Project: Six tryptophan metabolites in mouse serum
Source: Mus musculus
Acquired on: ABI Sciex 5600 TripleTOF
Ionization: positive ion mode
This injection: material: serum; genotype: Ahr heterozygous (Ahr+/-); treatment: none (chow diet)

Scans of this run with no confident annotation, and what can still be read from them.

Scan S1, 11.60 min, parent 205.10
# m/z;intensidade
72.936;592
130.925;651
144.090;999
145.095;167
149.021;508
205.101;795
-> Likely inorganic or metal-containing ion. A better scan would help confirm this.

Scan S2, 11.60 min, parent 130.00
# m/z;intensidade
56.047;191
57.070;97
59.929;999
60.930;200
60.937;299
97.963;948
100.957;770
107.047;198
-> Likely inorganic or metal-containing ion. A better scan would help confirm this.

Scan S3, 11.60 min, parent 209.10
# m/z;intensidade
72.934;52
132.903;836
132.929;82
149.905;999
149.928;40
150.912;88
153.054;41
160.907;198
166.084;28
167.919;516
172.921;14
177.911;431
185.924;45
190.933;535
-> Likely inorganic or metal-containing ion.

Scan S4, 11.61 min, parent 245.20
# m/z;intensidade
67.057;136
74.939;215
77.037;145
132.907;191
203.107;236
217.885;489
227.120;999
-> Likely inorganic or metal-containing ion. A better scan would help confirm this.

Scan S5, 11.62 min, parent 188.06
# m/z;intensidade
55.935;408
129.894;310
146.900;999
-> Likely inorganic or metal-containing ion. A better scan would help confirm this.

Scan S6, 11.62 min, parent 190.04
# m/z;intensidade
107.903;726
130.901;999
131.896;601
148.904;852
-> Likely inorganic or metal-containing ion.

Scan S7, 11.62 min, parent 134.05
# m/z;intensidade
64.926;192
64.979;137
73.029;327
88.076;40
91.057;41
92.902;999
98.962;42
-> Likely inorganic or metal-containing ion. A better scan would help confirm this.

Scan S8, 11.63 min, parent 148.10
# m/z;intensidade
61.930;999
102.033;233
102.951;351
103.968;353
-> Likely inorganic or metal-containing ion. A better scan would help confirm this.
